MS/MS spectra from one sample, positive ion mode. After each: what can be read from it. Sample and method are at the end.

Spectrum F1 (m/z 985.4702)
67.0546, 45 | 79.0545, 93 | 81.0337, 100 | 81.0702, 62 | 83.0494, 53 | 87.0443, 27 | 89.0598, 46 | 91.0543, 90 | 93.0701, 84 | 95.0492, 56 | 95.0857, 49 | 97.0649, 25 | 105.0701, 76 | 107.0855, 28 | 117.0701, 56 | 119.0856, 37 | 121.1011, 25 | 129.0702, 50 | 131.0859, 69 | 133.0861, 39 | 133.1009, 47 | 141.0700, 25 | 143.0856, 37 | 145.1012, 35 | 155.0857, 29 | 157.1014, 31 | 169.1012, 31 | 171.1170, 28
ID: Fragments with one fitting formula: 171.1170 C13H15+, 169.1012 C13H13+, 157.1014 C12H13+, 155.0857 C12H11+, 145.1012 C11H13+, 143.0856 C11H11+, 141.0700 C11H9+, 131.0859 C10H11+, 129.0702 C10H9+, 121.1011 C9H13+, 119.0856 C9H11+, 117.0701 C9H9+, 107.0855 C8H11+, 105.0701 C8H9+, 97.0649 C6H9O+, 95.0857 C7H11+, 95.0492 C6H7O+, 93.0701 C7H9+, 91.0543 C7H7+, 89.0598 C4H9O2+, 87.0443 C4H7O2+, 83.0494 C5H7O+, 81.0702 C6H9+, 81.0337 C5H5O+, 79.0545 C6H7+, 67.0546 C5H7+. Possible markers: 91.0543 (benzyl or tropylium), 89.0598 (polyethylene glycol unit). It comes off at 373 s.

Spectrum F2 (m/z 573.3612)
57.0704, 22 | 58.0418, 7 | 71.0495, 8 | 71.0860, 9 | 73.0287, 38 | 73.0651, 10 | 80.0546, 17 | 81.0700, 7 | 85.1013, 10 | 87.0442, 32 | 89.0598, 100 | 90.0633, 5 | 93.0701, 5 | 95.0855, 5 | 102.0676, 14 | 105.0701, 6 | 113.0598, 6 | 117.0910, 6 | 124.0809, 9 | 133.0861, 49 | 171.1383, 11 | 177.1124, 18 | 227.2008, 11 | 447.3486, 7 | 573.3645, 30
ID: Fragments with one fitting formula: 171.1383 C10H19O2+, 117.0910 C6H13O2+, 113.0598 C6H9O2+, 105.0701 C8H9+, 95.0855 C7H11+, 89.0598 C4H9O2+, 87.0442 C4H7O2+, 85.1013 C6H13+, 81.0700 C6H9+, 73.0651 C4H9O+, 73.0287 C3H5O2+, 71.0860 C5H11+, 71.0495 C4H7O+, 57.0704 C4H9+. Possible markers: 89.0598 (polyethylene glycol unit). Formula candidates: C30H53O10+, score 0.24. It comes off at 373 s.

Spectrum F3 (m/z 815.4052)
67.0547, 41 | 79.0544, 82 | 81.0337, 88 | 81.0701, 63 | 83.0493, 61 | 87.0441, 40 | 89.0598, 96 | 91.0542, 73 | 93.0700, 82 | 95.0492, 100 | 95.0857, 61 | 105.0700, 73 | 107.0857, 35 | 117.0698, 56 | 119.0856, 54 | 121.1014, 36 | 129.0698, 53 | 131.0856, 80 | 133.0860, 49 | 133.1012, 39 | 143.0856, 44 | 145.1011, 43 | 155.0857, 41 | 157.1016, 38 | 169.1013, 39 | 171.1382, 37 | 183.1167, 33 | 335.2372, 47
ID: Fragments with one fitting formula: 171.1382 C10H19O2+, 169.1013 C13H13+, 157.1016 C12H13+, 155.0857 C12H11+, 145.1011 C11H13+, 143.0856 C11H11+, 131.0856 C10H11+, 129.0698 C10H9+, 121.1014 C9H13+, 119.0856 C9H11+, 117.0698 C9H9+, 107.0857 C8H11+, 105.0700 C8H9+, 95.0857 C7H11+, 95.0492 C6H7O+, 93.0700 C7H9+, 91.0542 C7H7+, 89.0598 C4H9O2+, 87.0441 C4H7O2+, 83.0493 C5H7O+, 81.0701 C6H9+, 81.0337 C5H5O+, 79.0544 C6H7+, 67.0547 C5H7+. Possible markers: 91.0542 (benzyl or tropylium), 89.0598 (polyethylene glycol unit). It comes off at 373 s.

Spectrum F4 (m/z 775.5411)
57.0704, 20 "C4H9+" | 71.0859, 21 "C5H11+" | 73.0651, 10 "C4H9O+" | 79.0545, 5 "C6H7+" | 81.0337, 6 "C5H5O+" | 85.1013, 22 "C6H13+" | 87.0442, 16 "C4H7O2+" | 89.0598, 100 "C4H9O2+" | 117.0911, 10 "C6H13O2+" | 133.0860, 38 | 177.1122, 10 | 281.2480, 5 "C18H33O2+" | 447.3471, 4
ID: Ion C38H79O15+, likely [M+H]+ of C38H78O15; structure open. It comes off at 375 s.
Candidates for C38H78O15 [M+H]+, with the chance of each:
- CCCCCCCCCCOCCOCCOCCOCCOCCOCCOCCOCCOCCOCCOCCOCCOCCOCCO, p=0.37
- other, p=0.63

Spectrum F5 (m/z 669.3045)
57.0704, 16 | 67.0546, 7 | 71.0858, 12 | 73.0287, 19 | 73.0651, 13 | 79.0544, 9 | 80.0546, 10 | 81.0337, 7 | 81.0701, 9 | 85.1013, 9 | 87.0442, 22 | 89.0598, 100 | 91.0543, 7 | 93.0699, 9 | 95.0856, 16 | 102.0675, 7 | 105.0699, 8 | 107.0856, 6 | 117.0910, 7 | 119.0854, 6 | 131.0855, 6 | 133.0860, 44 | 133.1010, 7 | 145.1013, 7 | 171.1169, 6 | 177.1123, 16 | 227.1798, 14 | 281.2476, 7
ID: Fragments with one fitting formula: 171.1169 C13H15+, 145.1013 C11H13+, 131.0855 C10H11+, 119.0854 C9H11+, 117.0910 C6H13O2+, 107.0856 C8H11+, 105.0699 C8H9+, 95.0856 C7H11+, 93.0699 C7H9+, 91.0543 C7H7+, 89.0598 C4H9O2+, 87.0442 C4H7O2+, 85.1013 C6H13+, 81.0701 C6H9+, 81.0337 C5H5O+, 79.0544 C6H7+, 73.0651 C4H9O+, 73.0287 C3H5O2+, 71.0858 C5H11+, 67.0546 C5H7+, 57.0704 C4H9+. Possible markers: 89.0598 (polyethylene glycol unit). Formula candidates: C40H45O9+, score 0.33. It comes off at 375 s.

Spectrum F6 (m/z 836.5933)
57.0704, 17 "C4H9+" | 71.0859, 20 "C5H11+" | 73.0287, 11 "C3H5O2+" | 73.0651, 11 "C4H9O+" | 79.0545, 5 "C6H7+" | 81.0337, 7 "C5H5O+" | 85.1013, 21 "C6H13+" | 87.0442, 21 "C4H7O2+" | 89.0598, 100 "C4H9O2+" | 95.0491, 4 "C6H7O+" | 117.0911, 10 "C6H13O2+" | 133.0860, 44 | 177.1122, 12 | 447.3472, 5 "C28H47O4+"
ID: Ion C40H86NO16+, likely [M+NH4]+ of C40H82O16; structure open. It comes off at 375 s.
Candidates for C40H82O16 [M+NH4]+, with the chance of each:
- CCCCCCCCCCOCCOCCOCCOCCOCCOCCOCCOCCOCCOCCOCCOCCOCCOCCOCCO, p=0.48
- other, p=0.52

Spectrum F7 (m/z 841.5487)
57.0704, 17 "C4H9+" | 67.0547, 11 "C5H7+" | 71.0859, 14 "C5H11+" | 73.0286, 16 "C3H5O2+" | 73.0651, 16 "C4H9O+" | 79.0545, 16 "C6H7+" | 80.0544, 7 | 81.0338, 17 "C5H5O+" | 81.0701, 12 "C6H9+" | 83.0494, 11 "C5H7O+" | 85.1012, 10 "C6H13+" | 87.0441, 21 "C4H7O2+" | 89.0598, 100 "C4H9O2+" | 91.0543, 11 "C7H7+" | 93.0699, 11 "C7H9+" | 95.0493, 14 "C6H7O+" | 95.0856, 10 "C7H11+" | 102.0675, 7 | 105.0700, 9 "C8H9+" | 117.0700, 9 "C9H9+" | 117.0912, 9 "C6H13O2+" | 119.0858, 8 "C9H11+" | 121.1012, 8 "C9H13+" | 131.0857, 12 "C10H11+" | 133.0860, 47 | 143.0855, 7 "C11H11+" | 145.1015, 7 "C11H13+" | 177.1126, 16
ID: Ion C40H82NaO16+, likely [M+Na]+ of C40H82O16; structure open. Another ion of the same compound would help confirm this. It comes off at 376 s.

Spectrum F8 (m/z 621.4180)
57.0704, 2 "C4H9+" | 58.0418, 1 | 71.0859, 1 "C5H11+" | 73.0287, 4 "C3H5O2+" | 73.0651, 1 "C4H9O+" | 80.0546, 3 | 85.1015, 1 "C6H13+" | 87.0442, 3 "C4H7O2+" | 89.0598, 12 "C4H9O2+" | 102.0677, 2 | 117.0910, 1 "C6H13O2+" | 124.0808, 1 | 133.0860, 6 | 134.0893, 1 | 146.0941, 1 | 177.1124, 2 | 621.4194, 100 "precursor"
ID: [M+Na]+ of C30H62O11; a weak lead is CCCCCCCCCCOCCOCCOCCOCCOCCOCCOCCOCCOCCOCCO or something close to it. It comes off at 376 s.
Candidates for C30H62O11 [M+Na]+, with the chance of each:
- CCCCCCCCCCOCCOCCOCCOCCOCCOCCOCCOCCOCCOCCO, p=0.67
- other, p=0.33

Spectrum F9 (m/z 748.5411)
57.0704, 17 "C4H9+" | 71.0858, 20 "C5H11+" | 73.0287, 4 "C3H5O2+" | 73.0651, 11 "C4H9O+" | 85.1013, 21 "C6H13+" | 87.0442, 15 "C4H7O2+" | 89.0598, 100 "C4H9O2+" | 117.0911, 9 "C6H13O2+" | 133.0860, 45 | 177.1122, 13
ID: [M+NH4]+ of C36H74O14; a weak lead is CCCCCCCCCCOCCOCCOCCOCCOCCOCCOCCOCCOCCOCCOCCOCCOCCO or something close to it. It comes off at 376 s.
Candidates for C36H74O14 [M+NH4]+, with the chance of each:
- CCCCCCCCCCOCCOCCOCCOCCOCCOCCOCCOCCOCCOCCOCCOCCOCCO, p=0.60
- other, p=0.40

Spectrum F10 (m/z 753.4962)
57.0703, 8 "C4H9+" | 67.0546, 6 "C5H7+" | 71.0858, 7 "C5H11+" | 73.0287, 13 "C3H5O2+" | 73.0650, 9 "C4H9O+" | 79.0544, 14 "C6H7+" | 81.0337, 14 "C5H5O+" | 81.0701, 15 "C6H9+" | 83.0493, 9 "C5H7O+" | 87.0441, 18 "C4H7O2+" | 89.0598, 60 "C4H9O2+" | 91.0541, 11 "C7H7+" | 93.0700, 7 "C7H9+" | 95.0491, 10 "C6H7O+" | 95.0854, 6 "C7H11+" | 97.0649, 4 "C6H9O+" | 102.0675, 9 | 105.0701, 8 "C8H9+" | 117.0699, 6 "C9H9+" | 117.0911, 7 "C6H13O2+" | 119.0857, 8 "C9H11+" | 129.0702, 6 "C10H9+" | 131.0854, 8 "C10H11+" | 133.0860, 35 | 133.1017, 6 | 143.0856, 4 "C11H11+" | 177.1125, 12 | 753.4972, 100 "precursor"
ID: [M+Na]+ of C36H74O14; a weak lead is CCCCCCCCCCOCCOCCOCCOCCOCCOCCOCCOCCOCCOCCOCCOCCOCCO or something close to it. Likely class: Organooxygen compounds. Another ion of the same compound would help confirm this. It comes off at 376 s.

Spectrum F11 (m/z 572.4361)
57.0703, 18 "C4H9+" | 71.0858, 21 "C5H11+" | 73.0650, 7 "C4H9O+" | 85.1013, 25 "C6H13+" | 87.0441, 7 "C4H7O2+" | 89.0597, 100 "C4H9O2+" | 117.0910, 6 "C6H13O2+" | 133.0859, 42 | 177.1122, 11 | 229.2162, 4 "C14H29O2+"
ID: [M+NH4]+ of C28H58O10; a weak lead is CCCCCCCCCCOCCOCCOCCOCCOCCOCCOCCOCCOCCO or something close to it. It comes off at 376 s.
Candidates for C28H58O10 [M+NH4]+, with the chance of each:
- CCCCCCCCCCOCCOCCOCCOCCOCCOCCOCCOCCOCCO, p=0.54
- CC(C)CCCCCCCOCCOCCOCCOCCOCCOCCOCCOCCOCCO, p=0.04
- other, p=0.42

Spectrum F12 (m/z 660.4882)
57.0704, 19 "C4H9+" | 71.0859, 21 "C5H11+" | 73.0651, 9 "C4H9O+" | 85.1013, 23 "C6H13+" | 87.0442, 9 "C4H7O2+" | 89.0598, 100 "C4H9O2+" | 117.0910, 8 "C6H13O2+" | 133.0860, 42 | 177.1123, 12 | 229.2166, 4 "C14H29O2+"
ID: [M+NH4]+ of C32H66O12; a weak lead is CCCCCCCCCCOCCOCCOCCOCCOCCOCCOCCOCCOCCOCCOCCO or something close to it. It comes off at 377 s.
Candidates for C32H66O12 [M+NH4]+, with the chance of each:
- CCCCCCCCCCOCCOCCOCCOCCOCCOCCOCCOCCOCCOCCOCCO, p=0.61
- other, p=0.39

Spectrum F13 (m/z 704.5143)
57.0704, 18 "C4H9+" | 71.0859, 22 "C5H11+" | 73.0651, 10 "C4H9O+" | 85.1013, 22 "C6H13+" | 87.0442, 12 "C4H7O2+" | 89.0598, 100 "C4H9O2+" | 117.0911, 8 "C6H13O2+" | 133.0860, 44 | 177.1123, 12
ID: [M+NH4]+ of C34H70O13; a weak lead is CCCCCCCCCCOCCOCCOCCOCCOCCOCCOCCOCCOCCOCCOCCOCCO or something close to it. Likely class: Organooxygen compounds. It comes off at 377 s.
Candidates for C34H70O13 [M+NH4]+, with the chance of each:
- CCCCCCCCCCOCCOCCOCCOCCOCCOCCOCCOCCOCCOCCOCCOCCO, p=0.58
- other, p=0.42

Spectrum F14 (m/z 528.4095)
57.0704, 17 "C4H9+" | 71.0858, 22 "C5H11+" | 73.0650, 7 "C4H9O+" | 85.1013, 25 "C6H13+" | 87.0441, 5 "C4H7O2+" | 89.0597, 100 "C4H9O2+" | 117.0910, 5 "C6H13O2+" | 133.0859, 44 | 177.1122, 12 | 229.2163, 5 "C14H29O2+"
ID: [M+NH4]+ of C26H54O9; probably CCCCCCCCCCOCCOCCOCCOCCOCCOCCOCCOCCO or a near isomer. It comes off at 377 s.
Candidates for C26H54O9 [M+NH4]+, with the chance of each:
- CCCCCCCCCCOCCOCCOCCOCCOCCOCCOCCOCCO, p=0.71
- other, p=0.29

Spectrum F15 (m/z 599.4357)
57.0704, 21 "C4H9+" | 71.0858, 23 "C5H11+" | 73.0651, 8 "C4H9O+" | 85.1013, 25 "C6H13+" | 87.0442, 8 "C4H7O2+" | 89.0598, 100 "C4H9O2+" | 117.0911, 7 "C6H13O2+" | 133.0860, 38 | 177.1123, 8
ID: [M+H]+ of C30H62O11; a weak lead is CCCCCCCCCCOCCOCCOCCOCCOCCOCCOCCOCCOCCOCCO or something close to it. It comes off at 377 s.
Candidates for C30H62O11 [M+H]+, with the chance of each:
- CCCCCCCCCCOCCOCCOCCOCCOCCOCCOCCOCCOCCOCCO, p=0.61
- CCCCCCC(CCC)OCCOCCOCCOCCOCCOCCOCCOCCOCCOCCO, p=0.03
- other, p=0.36

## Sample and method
MS platform: Q Exactive
Sample: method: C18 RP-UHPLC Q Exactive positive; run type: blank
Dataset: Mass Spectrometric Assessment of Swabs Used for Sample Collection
